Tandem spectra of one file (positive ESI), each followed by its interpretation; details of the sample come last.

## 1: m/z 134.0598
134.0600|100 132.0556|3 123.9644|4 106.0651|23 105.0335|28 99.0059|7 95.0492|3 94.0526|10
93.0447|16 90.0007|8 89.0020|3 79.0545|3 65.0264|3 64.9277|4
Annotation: C8H8NO+; most likely C8H7NO as [M+H]+. No structure assigned. RT = 450 s

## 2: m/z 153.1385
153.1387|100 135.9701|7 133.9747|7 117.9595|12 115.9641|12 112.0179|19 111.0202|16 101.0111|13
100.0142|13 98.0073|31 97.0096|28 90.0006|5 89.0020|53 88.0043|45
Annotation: Ion formula C9H17N2+; adduct and structure open. A better scan would help confirm this. Much of the strong signal is not assigned to this ion. RT = 462 s

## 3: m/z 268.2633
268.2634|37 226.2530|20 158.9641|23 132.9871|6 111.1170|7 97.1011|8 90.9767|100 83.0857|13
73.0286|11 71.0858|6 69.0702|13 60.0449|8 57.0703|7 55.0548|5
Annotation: Ion formula probably C17H34NO+. A better scan would help confirm this. Much of the strong signal is not assigned to this ion. RT = 456 s

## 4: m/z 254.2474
254.2477|100[C16H32NO+ precursor] 212.2373|41[C14H30N+ (C2H2O lost)] 195.2103|4[C14H27+ (C2H5NO lost)] 125.1324|6[C9H17+ (C7H15NO lost)] 118.9715|4 111.1169|14[C8H15+ (C8H17NO lost)] 97.1013|15[C7H13+ (C9H19NO lost)] 85.1012|5[C6H13+ (C10H19NO lost)]
83.0857|22[C6H11+ (C10H21NO lost)] 71.0858|6[C5H11+ (C11H21NO lost)] 69.0702|30[C5H9+ (C11H23NO lost)] 60.0449|21[C2H6NO+ (C14H26 lost)] 57.0704|13[C4H9+ (C12H23NO lost)] 55.0547|7[C4H7+ (C12H25NO lost)]
Annotation: C16H32NO+; most likely C16H31NO as [M+H]+. No structure assigned. Estimated probability 0.81. RT = 460 s

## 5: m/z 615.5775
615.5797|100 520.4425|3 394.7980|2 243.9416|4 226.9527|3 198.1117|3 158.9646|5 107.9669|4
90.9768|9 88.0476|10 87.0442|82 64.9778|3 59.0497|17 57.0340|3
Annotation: Reads as inorganic or metal-containing ion. A better scan would help confirm this. Estimated probability 0.77. RT = 450 s

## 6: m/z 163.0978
163.0978|45[C8H11N4+ precursor] 140.0817|11 136.0869|18[C7H10N3+ (HCN lost)] 134.0601|5 123.0793|13[C6H9N3+•] 122.0713|47[C6H8N3+ (C2H3N lost)] 121.0640|7 118.0651|3
106.0369|16 105.0335|100 95.0604|4[C5H7N2+ (C3H4N2 lost)] 82.0527|13 81.0449|25[C4H5N2+ (C4H6N2 lost)] 54.0344|30[C3H4N+ (C5H7N3 lost)]
Annotation: Ion formula C8H11N4+; adduct and structure open. Estimated probability 0.97. RT = 452 s

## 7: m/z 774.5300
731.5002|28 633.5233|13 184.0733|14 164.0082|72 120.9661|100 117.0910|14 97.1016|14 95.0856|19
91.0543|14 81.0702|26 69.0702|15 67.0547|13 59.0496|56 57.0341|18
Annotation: Fragments with one fitting formula: 117.0910 C6H13O2+, 97.1016 C7H13+, 95.0856 C7H11+, 91.0543 C7H7+, 81.0702 C6H9+, 69.0702 C5H9+, 67.0547 C5H7+, 59.0496 C3H7O+, 57.0341 C3H5O+. No confident formula. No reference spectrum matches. RT = 460 s

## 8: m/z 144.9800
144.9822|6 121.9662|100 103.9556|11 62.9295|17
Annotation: Reads as inorganic or metal-containing ion. A better scan would help confirm this. Estimated probability 0.78. RT = 454 s

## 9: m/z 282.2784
282.2786|100[C18H36NO+ precursor] 242.2843|95 240.2686|32[C16H34N+ (C2H2O lost)] 111.1168|8[C8H15+ (C10H21NO lost)] 97.1012|21[C7H13+ (C11H23NO lost)] 89.0597|8 85.1013|14[C6H13+ (C12H23NO lost)] 83.0857|28[C6H11+ (C12H25NO lost)]
71.0859|22[C5H11+] 69.0702|23[C5H9+] 64.9777|6 60.0449|18[C2H6NO+] 57.0704|30[C4H9+] 55.0547|10[C4H7+]
Annotation: Ion formula probably C18H36NO+. May be an in-source fragment. Estimated probability 0.61. RT = 450 s

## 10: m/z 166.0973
166.0974|37[C8H12N3O+ precursor] 149.0821|4 148.0869|10[C8H10N3+ (H2O lost)] 138.1025|4 125.0822|91 124.0870|100[C6H10N3+ (C2H2O lost)] 123.0915|4[C7H11N2+ (HNCO lost)] 123.0667|3
122.0713|38[C6H8N3+ (C2H4O lost)] 120.0809|15 107.0602|8[C6H7N2+ (C2H5NO lost)] 95.0604|5[C5H7N2+ (C3H5NO lost)] 83.0605|17[C4H7N2+ (C4H5NO lost)] 59.0608|4
Annotation: C8H12N3O+; most likely C8H11N3O as [M+H]+. No structure assigned. Estimated probability 0.87. RT = 456 s.
Structure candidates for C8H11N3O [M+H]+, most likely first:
N-[(2-methylpyrimidin-4-yl)methyl]acetamide, CC(=O)NCc1ccnc(C)n1: 0.05
CC(=O)Cc1cnc(C)nc1N (in silico): 0.05
Cc1ncc(CCC=O)c(N)n1 (in silico): 0.03
none of these: 0.87

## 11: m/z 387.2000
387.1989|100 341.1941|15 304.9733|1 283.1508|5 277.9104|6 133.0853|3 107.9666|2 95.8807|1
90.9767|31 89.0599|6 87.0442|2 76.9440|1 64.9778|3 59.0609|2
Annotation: Neutral losses: CH2O2 to 341.1941. Fragments with one fitting formula: 89.0599 C4H9O2+, 87.0442 C4H7O2+, 59.0609 C2H7N2+. Possible markers: 89.0599 (polyethylene glycol unit). No confident formula. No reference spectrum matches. RT = 460 s

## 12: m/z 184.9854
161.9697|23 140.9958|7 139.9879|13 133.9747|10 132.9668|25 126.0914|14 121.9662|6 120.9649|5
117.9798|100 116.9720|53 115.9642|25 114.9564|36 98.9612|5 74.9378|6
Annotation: Reads as inorganic or metal-containing ion. Estimated probability 0.80. RT = 462 s

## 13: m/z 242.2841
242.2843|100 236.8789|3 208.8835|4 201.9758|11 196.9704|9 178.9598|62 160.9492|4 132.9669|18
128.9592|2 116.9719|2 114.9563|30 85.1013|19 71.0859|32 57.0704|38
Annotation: Ion formula C16H36N+; adduct and structure open. RT = 463 s

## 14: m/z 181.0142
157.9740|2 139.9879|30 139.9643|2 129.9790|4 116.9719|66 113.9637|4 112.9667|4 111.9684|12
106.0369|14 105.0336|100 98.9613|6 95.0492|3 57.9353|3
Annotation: Reads as inorganic or metal-containing ion. Estimated probability 0.80. RT = 462 s

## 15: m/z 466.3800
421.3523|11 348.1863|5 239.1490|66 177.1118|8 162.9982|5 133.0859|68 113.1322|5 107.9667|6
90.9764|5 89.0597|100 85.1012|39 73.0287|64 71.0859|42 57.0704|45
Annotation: Fragments with one fitting formula: 133.0859 C6H13O3+, 113.1322 C8H17+, 89.0597 C4H9O2+, 85.1012 C6H13+, 73.0287 C3H5O2+, 71.0859 C5H11+, 57.0704 C4H9+. Possible markers: 133.0859 (polyethylene glycol unit), 89.0597 (polyethylene glycol unit). No confident formula. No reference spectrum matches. RT = 452 s

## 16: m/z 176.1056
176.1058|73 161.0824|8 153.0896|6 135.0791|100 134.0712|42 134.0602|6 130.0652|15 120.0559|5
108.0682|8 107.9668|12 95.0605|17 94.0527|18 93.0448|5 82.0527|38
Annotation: Fragments with one fitting formula: 161.0824 C8H9N4+, 134.0712 C7H8N3+, 130.0652 C9H8N+. No confident formula. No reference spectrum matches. RT = 455 s

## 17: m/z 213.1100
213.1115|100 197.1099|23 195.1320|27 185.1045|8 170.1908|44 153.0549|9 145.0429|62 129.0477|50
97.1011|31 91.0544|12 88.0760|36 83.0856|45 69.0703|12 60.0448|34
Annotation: Fragments with one fitting formula: 153.0549 C8H9O3+, 97.1011 C7H13+, 88.0760 C4H10NO+, 83.0856 C6H11+, 69.0703 C5H9+, 60.0448 C2H6NO+. No confident formula. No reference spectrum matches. RT = 455 s

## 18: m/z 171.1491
171.1492|100[C9H19N2O+ precursor] 148.9769|5 130.0499|2 128.1436|7[C8H18N+ (HNCO lost)] 100.0758|8[C5H10NO+ (C4H9N lost)] 97.0648|2 89.0710|71[C3H9N2O+ (C6H10 lost)] 84.0443|4[C4H6NO+ (C5H13N lost)]
83.0857|14[C6H11+ (C3H8N2O lost)] 72.0447|51[C3H6NO+ (C6H13N lost)] 69.0702|5[C5H9+ (C4H10N2O lost)] 62.9821|4 59.0609|4[C2H7N2+ (C7H12O lost)] 55.0548|7[C4H7+ (C5H12N2O lost)]
Annotation: Tentatively 3-Cyclohexyl-1,1-dimethylurea, CN(C)C(=O)NC1CCCCC1 or a related isomer (C9H18N2O, [M+H]+). Estimated probability 0.57. RT = 459 s.
Structure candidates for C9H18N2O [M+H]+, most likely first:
3-Cyclohexyl-1,1-dimethylurea, CN(C)C(=O)NC1CCCCC1: 0.45
none of these: 0.55

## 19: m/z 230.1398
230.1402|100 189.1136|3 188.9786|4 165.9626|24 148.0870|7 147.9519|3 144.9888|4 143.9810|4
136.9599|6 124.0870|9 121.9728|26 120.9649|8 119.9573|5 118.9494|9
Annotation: Ion formula probably C12H16N5+. This spectrum alone may not be enough to confirm it. RT = 463 s

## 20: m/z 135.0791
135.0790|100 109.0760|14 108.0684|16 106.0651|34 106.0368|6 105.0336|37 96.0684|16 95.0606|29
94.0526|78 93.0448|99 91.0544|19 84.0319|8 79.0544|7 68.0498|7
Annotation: Neutral losses: HCN to 108.0684. Fragments with one fitting formula: 106.0651 C7H8N+, 95.0606 C5H7N2+, 93.0448 C5H5N2+, 91.0544 C7H7+, 79.0544 C6H7+, 68.0498 C4H6N+. Possible markers: 91.0544 (benzyl or tropylium). No confident formula. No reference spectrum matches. RT = 455 s

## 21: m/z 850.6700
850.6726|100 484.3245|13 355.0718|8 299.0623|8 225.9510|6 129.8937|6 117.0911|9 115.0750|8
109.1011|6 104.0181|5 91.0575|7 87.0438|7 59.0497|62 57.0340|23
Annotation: Fragments with one fitting formula: 117.0911 C6H13O2+, 109.1011 C8H13+, 87.0438 C4H7O2+, 59.0497 C3H7O+, 57.0340 C3H5O+. No confident formula. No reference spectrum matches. RT = 458 s

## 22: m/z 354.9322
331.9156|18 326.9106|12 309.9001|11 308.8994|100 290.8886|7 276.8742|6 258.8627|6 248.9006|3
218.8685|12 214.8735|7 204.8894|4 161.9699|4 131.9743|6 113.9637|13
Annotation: Reads as inorganic or metal-containing ion. Estimated probability 0.80. RT = 463 s

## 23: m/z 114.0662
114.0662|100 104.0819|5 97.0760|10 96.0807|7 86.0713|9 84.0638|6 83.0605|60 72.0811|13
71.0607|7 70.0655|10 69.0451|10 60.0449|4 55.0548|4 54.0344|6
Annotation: C4H8N3O+; most likely C4H7N3O as [M+H]+. No structure assigned. RT = 449 s

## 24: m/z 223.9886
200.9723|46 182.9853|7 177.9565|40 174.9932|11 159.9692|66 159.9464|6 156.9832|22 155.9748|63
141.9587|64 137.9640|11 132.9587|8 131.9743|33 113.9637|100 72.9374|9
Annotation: Reads as inorganic or metal-containing ion. Estimated probability 0.80. RT = 462 s

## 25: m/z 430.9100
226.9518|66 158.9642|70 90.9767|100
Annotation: Reads as inorganic or metal-containing ion. Estimated probability 0.80. RT = 454 s

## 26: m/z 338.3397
338.3417|100[C22H44NO+ precursor] 296.3296|26 184.8889|59 111.1167|20[C8H15+] 97.1010|28[C7H13+] 95.0856|8[C7H11+] 85.1013|7[C6H13+] 83.0857|36[C6H11+]
82.9451|20 71.0858|21[C5H11+] 69.0702|33[C5H9+] 60.0449|18[C2H6NO+] 57.0704|23[C4H9+] 55.0548|7[C4H7+]
Annotation: C22H44NO+; most likely C22H43NO as [M+H]+. No structure assigned. Estimated probability 0.74. RT = 460 s

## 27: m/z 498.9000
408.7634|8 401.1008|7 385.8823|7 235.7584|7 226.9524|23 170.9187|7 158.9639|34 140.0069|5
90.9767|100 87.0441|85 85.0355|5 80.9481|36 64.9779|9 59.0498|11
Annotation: Reads as inorganic or metal-containing ion. Estimated probability 0.80. RT = 462 s

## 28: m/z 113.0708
113.0709|37[C5H9N2O+ precursor] 96.0808|12 95.0604|7[C5H7N2+ (H2O lost)] 89.0020|3 85.0763|4 83.0605|100[C4H7N2+ (CH2O lost)] 72.0811|9 71.0607|17[C3H7N2+ (C2H2O lost)]
70.0655|17[C4H8N+ (HNCO lost)] 70.0530|4 69.0451|13[C3H5N2+ (C2H4O lost)] 60.0448|3 58.0657|3 54.0344|12[C3H4N+ (C2H5NO lost)]
Annotation: C5H9N2O+; most likely C5H8N2O as [M+H]+. No structure assigned. Estimated probability 0.77. RT = 453 s

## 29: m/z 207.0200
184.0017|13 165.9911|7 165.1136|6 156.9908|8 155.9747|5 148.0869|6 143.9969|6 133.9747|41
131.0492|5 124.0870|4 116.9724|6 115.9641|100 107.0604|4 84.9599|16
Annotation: Reads as inorganic or metal-containing ion. A better scan would help confirm this. Estimated probability 0.78. RT = 462 s

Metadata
Instrument: Q Exactive
Sample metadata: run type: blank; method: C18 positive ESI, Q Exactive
Title: Amerindians UrbanizationGradient
